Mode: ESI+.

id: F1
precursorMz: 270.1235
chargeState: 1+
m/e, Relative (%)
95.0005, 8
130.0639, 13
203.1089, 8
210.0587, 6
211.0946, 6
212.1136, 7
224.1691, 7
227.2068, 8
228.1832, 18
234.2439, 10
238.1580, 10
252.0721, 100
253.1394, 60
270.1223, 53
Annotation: Composition C15H16N3O2+; not identified further. A better scan would help confirm this. Some main peaks are unassigned, so the spectrum may be mixed. tR 3.4 min.

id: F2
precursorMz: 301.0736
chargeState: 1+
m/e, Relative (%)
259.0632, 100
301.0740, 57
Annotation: Likely Clobazam, CN1C(=O)CC(=O)N(c2ccccc2)c2cc(Cl)ccc21 (C16H13ClN2O2, [M+H]+). A better scan would help confirm this. Confidence 0.77. tR 3.4 min.
Possible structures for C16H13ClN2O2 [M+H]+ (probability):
- Clobazam, CN1C(=O)CC(=O)N(c2ccccc2)c2cc(Cl)ccc21, p=77%
- not listed, p=23%
Peak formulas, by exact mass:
- 259.0632 = C14H12ClN2O+
- 301.0740 = precursor

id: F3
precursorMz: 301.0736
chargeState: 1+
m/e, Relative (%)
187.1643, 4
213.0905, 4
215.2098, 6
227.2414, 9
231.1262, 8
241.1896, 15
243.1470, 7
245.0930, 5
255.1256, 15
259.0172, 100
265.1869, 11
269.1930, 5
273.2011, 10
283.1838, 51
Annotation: Tentative composition C16H14ClN2O2+. A better scan would help confirm this. tR 3.4 min.

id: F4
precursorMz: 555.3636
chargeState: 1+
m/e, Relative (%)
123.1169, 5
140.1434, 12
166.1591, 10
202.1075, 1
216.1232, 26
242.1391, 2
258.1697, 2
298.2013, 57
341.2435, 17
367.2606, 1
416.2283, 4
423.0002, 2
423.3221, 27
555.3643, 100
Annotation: Likely formula C29H50N2O8 ([M+H]+, ion C29H51N2O8+). A better scan would help confirm this. Confidence 0.81. tR 3.4 min.
Peak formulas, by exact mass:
- 123.1169 = C9H15+
- 140.1434 = C9H18N+
- 166.1591 = C11H20N+
- 216.1232 = C10H18NO4+
- 298.2013 = C16H28NO4+
- 341.2435 = C18H33N2O4+
- 416.2283 = C20H34NO8+
- 423.3221 = C24H43N2O4+
- 555.3643 = precursor

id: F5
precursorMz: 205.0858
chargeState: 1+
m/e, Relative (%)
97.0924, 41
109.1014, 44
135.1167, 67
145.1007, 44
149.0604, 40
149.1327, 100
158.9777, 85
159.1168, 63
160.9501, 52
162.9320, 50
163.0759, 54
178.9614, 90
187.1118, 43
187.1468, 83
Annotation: Tentative composition C12H13O3+. A better scan would help confirm this. tR 3.5 min.

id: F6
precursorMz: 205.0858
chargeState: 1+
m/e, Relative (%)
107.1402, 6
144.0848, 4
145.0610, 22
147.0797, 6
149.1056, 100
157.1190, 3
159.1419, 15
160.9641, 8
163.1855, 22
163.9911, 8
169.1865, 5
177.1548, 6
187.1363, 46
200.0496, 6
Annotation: Tentative composition C12H13O3+. A better scan would help confirm this. Some main peaks are unassigned, so the spectrum may be mixed. tR 3.5 min.

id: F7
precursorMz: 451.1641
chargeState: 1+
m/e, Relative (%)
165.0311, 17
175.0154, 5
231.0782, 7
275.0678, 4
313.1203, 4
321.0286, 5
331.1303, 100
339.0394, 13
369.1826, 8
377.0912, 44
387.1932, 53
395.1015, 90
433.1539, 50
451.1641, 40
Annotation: Losses from the precursor: H2O to 433.1539, C4H8 to 395.1015. Candidate ion formulas, none certain: C19H33O8P2+ 0.74. Top candidate: [M+H]+ of C19H32O8P2. Assuming C19H33O8P2+: assigned ions: 433.1539 C19H31O7P2+, 395.1015 C15H25O8P2+, 377.0912 C15H23O7P2+, 369.1826 C19H30O5P+, 339.0394 C11H17O8P2+, 321.0286 C11H15O7P2+, 231.0782 C10H16O4P+, 175.0154 C6H8O4P+, 165.0311 C5H10O4P+. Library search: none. tR 3.6 min.

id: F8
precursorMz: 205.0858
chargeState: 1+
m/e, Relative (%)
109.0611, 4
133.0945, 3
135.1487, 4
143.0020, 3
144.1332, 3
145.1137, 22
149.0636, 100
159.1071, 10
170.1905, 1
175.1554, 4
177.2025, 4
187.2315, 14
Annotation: Tentative composition C12H13O3+. A better scan would help confirm this. Some main peaks are unassigned, so the spectrum may be mixed. tR 3.8 min.

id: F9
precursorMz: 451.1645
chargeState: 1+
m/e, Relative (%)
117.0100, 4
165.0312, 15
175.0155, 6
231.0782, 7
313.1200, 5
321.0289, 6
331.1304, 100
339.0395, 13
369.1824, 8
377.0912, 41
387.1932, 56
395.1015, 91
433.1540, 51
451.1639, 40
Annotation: Losses from the precursor: H2O to 433.1540, C4H8 to 395.1015. Candidate ion formulas, none certain: C19H33O8P2+ 0.58. Top candidate: [M+H]+ of C19H32O8P2. Assuming C19H33O8P2+: fragment formulas: 433.1540 C19H31O7P2+, 395.1015 C15H25O8P2+, 377.0912 C15H23O7P2+, 369.1824 C19H30O5P+, 339.0395 C11H17O8P2+, 321.0289 C11H15O7P2+, 313.1200 C15H22O5P+, 231.0782 C10H16O4P+, 175.0155 C6H8O4P+, 165.0312 C5H10O4P+. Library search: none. tR 3.8 min.

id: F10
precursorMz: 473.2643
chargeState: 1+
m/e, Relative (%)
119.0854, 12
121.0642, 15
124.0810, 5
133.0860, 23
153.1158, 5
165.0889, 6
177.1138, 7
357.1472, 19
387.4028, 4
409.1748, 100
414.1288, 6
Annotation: Low-mass fragments fit 133.0860 C6H13O3+, 119.0854 C9H11+. Possible markers: 133.0860 (polyethylene glycol unit). Formula: undetermined. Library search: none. tR 3.9 min.

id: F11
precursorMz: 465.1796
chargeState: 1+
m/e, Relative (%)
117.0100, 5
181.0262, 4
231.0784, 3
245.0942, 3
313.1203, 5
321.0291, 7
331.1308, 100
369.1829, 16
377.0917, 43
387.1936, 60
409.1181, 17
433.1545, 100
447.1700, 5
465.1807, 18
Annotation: Losses from the precursor: CH4O to 433.1545, C4H8 to 409.1181. Candidate ion formulas, none certain: C20H35O8P2+ 0.79. Top candidate: [M+H]+ of C20H34O8P2. Assuming C20H35O8P2+: fragments: 447.1700 C20H33O7P2+, 433.1545 C19H31O7P2+, 409.1181 C16H27O8P2+, 377.0917 C15H23O7P2+, 369.1829 C19H30O5P+, 321.0291 C11H15O7P2+, 313.1203 C15H22O5P+, 181.0262 C5H10O5P+. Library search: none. tR 3.9 min.

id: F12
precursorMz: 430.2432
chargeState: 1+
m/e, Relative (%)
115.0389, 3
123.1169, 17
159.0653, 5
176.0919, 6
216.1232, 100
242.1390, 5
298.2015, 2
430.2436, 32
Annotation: Likely COC(=O)CCC(=O)OCCN1C(C)(C)CC(OC(=O)CCC(=O)OC)CC1(C)C (C21H35NO8, [M+H]+). Class: Carboxylic acids and derivatives. Confidence 0.77. tR 3.9 min.
Possible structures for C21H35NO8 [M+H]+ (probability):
- COC(=O)CCC(=O)OCCN1C(C)(C)CC(OC(=O)CCC(=O)OC)CC1(C)C, p=77%
- not listed, p=23%
Peak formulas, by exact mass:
- 123.1169 = C9H15+
- 159.0653 = C7H11O4+
- 176.0919 = C7H14NO4+
- 216.1232 = C10H18NO4+
- 242.1390 = C12H20NO4+
- 430.2436 = precursor

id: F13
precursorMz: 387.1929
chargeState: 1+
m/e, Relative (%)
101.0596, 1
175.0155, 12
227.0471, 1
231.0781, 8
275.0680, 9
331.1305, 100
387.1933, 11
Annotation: Losses from the precursor: C4H8 to 331.1305. Candidate ion formulas, none certain: C19H32O6P+ 0.24. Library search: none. tR 3.9 min.

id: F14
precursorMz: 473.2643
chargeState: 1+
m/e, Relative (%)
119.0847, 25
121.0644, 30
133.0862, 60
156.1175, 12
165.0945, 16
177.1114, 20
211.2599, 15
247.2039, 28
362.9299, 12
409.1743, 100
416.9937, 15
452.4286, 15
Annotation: Low-mass fragments fit 133.0862 C6H13O3+, 121.0644 C8H9O+. Possible markers: 133.0862 (polyethylene glycol unit). Formula: undetermined. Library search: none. tR 4.0 min.

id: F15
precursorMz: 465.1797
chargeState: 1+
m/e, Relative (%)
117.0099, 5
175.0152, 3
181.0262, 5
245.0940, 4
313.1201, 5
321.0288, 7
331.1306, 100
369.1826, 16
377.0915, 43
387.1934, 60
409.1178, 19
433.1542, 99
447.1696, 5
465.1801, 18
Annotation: Losses from the precursor: CH4O to 433.1542, C4H8 to 409.1178. Candidate ion formulas, none certain: C20H35O8P2+ 0.79. Top candidate: [M+H]+ of C20H34O8P2. Assuming C20H35O8P2+: assigned ions: 447.1696 C20H33O7P2+, 433.1542 C19H31O7P2+, 409.1178 C16H27O8P2+, 377.0915 C15H23O7P2+, 369.1826 C19H30O5P+, 321.0288 C11H15O7P2+, 313.1201 C15H22O5P+, 181.0262 C5H10O5P+. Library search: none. tR 4.0 min.

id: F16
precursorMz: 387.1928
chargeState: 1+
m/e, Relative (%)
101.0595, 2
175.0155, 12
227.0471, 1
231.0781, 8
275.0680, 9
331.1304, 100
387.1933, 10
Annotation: Losses from the precursor: C4H8 to 331.1304. Candidate ion formulas, none certain: C19H32O6P+ 0.51. Assuming C19H32O6P+: main product ions: 331.1304 C15H24O6P+, 275.0680 C11H16O6P+, 231.0781 C10H16O4P+, 175.0155 C6H8O4P+. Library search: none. tR 4.1 min.

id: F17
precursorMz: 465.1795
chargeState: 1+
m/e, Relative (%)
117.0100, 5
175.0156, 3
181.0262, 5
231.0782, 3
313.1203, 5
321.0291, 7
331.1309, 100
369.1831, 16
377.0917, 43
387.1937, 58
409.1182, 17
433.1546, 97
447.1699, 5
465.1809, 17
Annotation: Losses from the precursor: CH4O to 433.1546, C4H8 to 409.1182. Candidate ion formulas, none certain: C20H35O8P2+ 0.82. Top candidate: [M+H]+ of C20H34O8P2. Assuming C20H35O8P2+: fragment formulas: 447.1699 C20H33O7P2+, 433.1546 C19H31O7P2+, 409.1182 C16H27O8P2+, 377.0917 C15H23O7P2+, 369.1831 C19H30O5P+, 321.0291 C11H15O7P2+, 313.1203 C15H22O5P+, 181.0262 C5H10O5P+. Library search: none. tR 4.2 min.

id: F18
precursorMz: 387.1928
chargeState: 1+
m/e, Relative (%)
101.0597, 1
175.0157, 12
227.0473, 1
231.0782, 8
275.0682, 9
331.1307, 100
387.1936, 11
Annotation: Losses from the precursor: C4H8 to 331.1307. Candidate ion formulas, none certain: C19H32O6P+ 0.46. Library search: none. tR 4.2 min.

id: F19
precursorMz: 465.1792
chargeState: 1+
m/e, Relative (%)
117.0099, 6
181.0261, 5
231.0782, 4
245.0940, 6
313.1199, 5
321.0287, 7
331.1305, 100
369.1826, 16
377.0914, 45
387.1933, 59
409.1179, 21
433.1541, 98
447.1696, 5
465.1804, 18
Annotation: Losses from the precursor: CH4O to 433.1541, C4H8 to 409.1179. Candidate ion formulas, none certain: C20H35O8P2+ 0.81. Top candidate: [M+H]+ of C20H34O8P2. Assuming C20H35O8P2+: assigned ions: 447.1696 C20H33O7P2+, 433.1541 C19H31O7P2+, 409.1179 C16H27O8P2+, 377.0914 C15H23O7P2+, 369.1826 C19H30O5P+, 321.0287 C11H15O7P2+, 313.1199 C15H22O5P+, 245.0940 C11H18O4P+, 181.0261 C5H10O5P+. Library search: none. tR 4.3 min.

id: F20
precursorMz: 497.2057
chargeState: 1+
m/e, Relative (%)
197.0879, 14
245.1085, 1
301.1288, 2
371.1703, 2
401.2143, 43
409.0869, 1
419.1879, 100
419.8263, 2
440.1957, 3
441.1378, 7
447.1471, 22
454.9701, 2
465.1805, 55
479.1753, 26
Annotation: Likely CCC(=O)Nc1cccc(Oc2nc(Nc3ccc(N4CCN(C)CC4)cc3OC)ncc2Cl)c1 (C25H29ClN6O3, [M+H]+). A better scan would help confirm this. Confidence 0.76. tR 4.4 min.
Possible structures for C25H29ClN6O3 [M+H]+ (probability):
- CCC(=O)Nc1cccc(Oc2nc(Nc3ccc(N4CCN(C)CC4)cc3OC)ncc2Cl)c1, p=76%
- not listed, p=24%
Peak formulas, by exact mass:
- 419.1879 = C24H26ClN5+•
- 447.1471 = C24H22ClN5O2+•
- 465.1805 = C24H26ClN6O2+

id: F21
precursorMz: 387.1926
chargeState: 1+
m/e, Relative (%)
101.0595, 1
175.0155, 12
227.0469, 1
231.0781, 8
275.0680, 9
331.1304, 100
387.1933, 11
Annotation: Losses from the precursor: C4H8 to 331.1304. Candidate ion formulas, none certain: C19H32O6P+ 0.60; C24H28NaO3+ 0.08. Top candidate: [M+H]+ of C19H31O6P. Assuming C19H32O6P+: peaks explained: 331.1304 C15H24O6P+, 275.0680 C11H16O6P+, 231.0781 C10H16O4P+, 175.0155 C6H8O4P+. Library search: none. tR 4.4 min.

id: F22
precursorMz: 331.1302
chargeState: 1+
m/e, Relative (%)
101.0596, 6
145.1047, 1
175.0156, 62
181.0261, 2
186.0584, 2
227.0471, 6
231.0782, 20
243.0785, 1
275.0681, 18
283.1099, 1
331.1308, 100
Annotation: Tentative composition C15H24O6P+. Confidence 0.50. tR 4.5 min.
Possible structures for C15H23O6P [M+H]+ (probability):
- CCCCOP(=O)(OCC1(CO)COC1)Oc1ccccc1 (in silico), p=15%
- not listed, p=85%
Peak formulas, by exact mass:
- 101.0596 = C5H9O2+
- 175.0156 = C6H8O4P+
- 227.0471 = C10H12O4P+
- 231.0782 = C10H16O4P+
- 275.0681 = C11H16O6P+
- 331.1308 = precursor

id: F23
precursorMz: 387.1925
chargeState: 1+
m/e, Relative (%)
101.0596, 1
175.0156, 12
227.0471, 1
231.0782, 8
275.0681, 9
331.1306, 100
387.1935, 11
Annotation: Losses from the precursor: C4H8 to 331.1306. Candidate ion formulas, none certain: C19H32O6P+ 0.60; C24H28NaO3+ 0.10. Top candidate: [M+H]+ of C19H31O6P. Assuming C19H32O6P+: fragments: 331.1306 C15H24O6P+, 275.0681 C11H16O6P+, 231.0782 C10H16O4P+, 175.0156 C6H8O4P+. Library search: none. tR 4.6 min.

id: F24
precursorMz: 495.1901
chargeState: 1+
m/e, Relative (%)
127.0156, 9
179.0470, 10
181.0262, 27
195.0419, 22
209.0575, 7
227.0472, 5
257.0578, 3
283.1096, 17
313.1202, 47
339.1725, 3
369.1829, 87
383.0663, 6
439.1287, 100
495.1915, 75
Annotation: Losses from the precursor: C4H8 to 439.1287. Candidate ion formulas, none certain: C21H37O9P2+ 0.84. Top candidate: [M+H]+ of C21H36O9P2. Assuming C21H37O9P2+: assigned ions: 439.1287 C17H29O9P2+, 383.0663 C13H21O9P2+, 369.1829 C19H30O5P+, 313.1202 C15H22O5P+, 283.1096 C14H20O4P+, 227.0472 C10H12O4P+, 209.0575 C7H14O5P+, 195.0419 C6H12O5P+, 181.0262 C5H10O5P+, 179.0470 C6H12O4P+, 127.0156 C2H8O4P+. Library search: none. tR 4.6 min.

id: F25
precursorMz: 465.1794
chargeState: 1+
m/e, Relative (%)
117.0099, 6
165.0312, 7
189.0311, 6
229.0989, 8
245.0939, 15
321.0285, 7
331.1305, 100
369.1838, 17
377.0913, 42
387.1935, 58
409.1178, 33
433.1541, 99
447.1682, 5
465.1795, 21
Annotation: Losses from the precursor: CH4O to 433.1541, C4H8 to 409.1178. Candidate ion formulas, none certain: C20H35O8P2+ 0.80. Top candidate: [M+H]+ of C20H34O8P2. Assuming C20H35O8P2+: fragment formulas: 447.1682 C20H33O7P2+, 433.1541 C19H31O7P2+, 409.1178 C16H27O8P2+, 377.0913 C15H23O7P2+, 369.1838 C19H30O5P+, 321.0285 C11H15O7P2+, 245.0939 C11H18O4P+, 229.0989 C11H18O3P+, 189.0311 C7H10O4P+, 165.0312 C5H10O4P+. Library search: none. tR 4.6 min.

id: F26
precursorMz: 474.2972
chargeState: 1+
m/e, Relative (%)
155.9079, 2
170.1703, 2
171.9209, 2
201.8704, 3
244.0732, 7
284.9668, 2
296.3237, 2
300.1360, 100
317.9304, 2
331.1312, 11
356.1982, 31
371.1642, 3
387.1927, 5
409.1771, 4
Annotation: Candidate ion formulas, none certain: C24H45NO6P+ 0.61. Top candidate: [M+H]+ of C24H44NO6P. Assuming C24H45NO6P+: main product ions: 387.1927 C19H32O6P+, 356.1982 C18H31NO4P+, 331.1312 C15H24O6P+, 300.1360 C14H23NO4P+, 244.0732 C10H15NO4P+. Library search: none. tR 4.7 min.

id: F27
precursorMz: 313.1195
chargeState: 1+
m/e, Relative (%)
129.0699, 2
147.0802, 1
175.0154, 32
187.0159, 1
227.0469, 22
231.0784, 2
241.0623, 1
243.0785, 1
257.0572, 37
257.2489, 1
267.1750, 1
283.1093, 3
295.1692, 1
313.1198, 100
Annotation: Losses from the precursor: C4H8 to 257.0572. Candidate ion formulas, none certain: C15H22O5P+ 0.73; C20H18NaO2+ 0.15. Top candidate: [M+H]+ of C15H21O5P. Assuming C15H22O5P+: assigned ions: 283.1093 C14H20O4P+, 257.0572 C11H14O5P+, 231.0784 C10H16O4P+, 227.0469 C10H12O4P+, 175.0154 C6H8O4P+, 129.0699 C10H9+. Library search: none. tR 4.8 min.

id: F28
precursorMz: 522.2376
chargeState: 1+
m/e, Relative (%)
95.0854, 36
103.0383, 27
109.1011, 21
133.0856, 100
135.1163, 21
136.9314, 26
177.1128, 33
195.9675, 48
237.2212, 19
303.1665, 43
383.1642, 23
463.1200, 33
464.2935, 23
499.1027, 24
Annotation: Low-mass fragments fit 135.1163 C10H15+, 133.0856 C6H13O3+, 109.1011 C8H13+, 95.0854 C7H11+. Possible markers: 133.0856 (polyethylene glycol unit). Formula: undetermined. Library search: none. tR 4.9 min.

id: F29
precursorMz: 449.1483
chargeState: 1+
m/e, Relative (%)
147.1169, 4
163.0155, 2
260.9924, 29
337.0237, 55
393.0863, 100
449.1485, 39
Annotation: Losses from the precursor: C4H8 to 393.0863. Candidate ion formulas, none certain: C19H31O8P2+ 0.43; C24H27NaO5P+ 0.10. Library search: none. tR 5.0 min.

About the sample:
Acquired on: LTQ Velos ETD
Sample: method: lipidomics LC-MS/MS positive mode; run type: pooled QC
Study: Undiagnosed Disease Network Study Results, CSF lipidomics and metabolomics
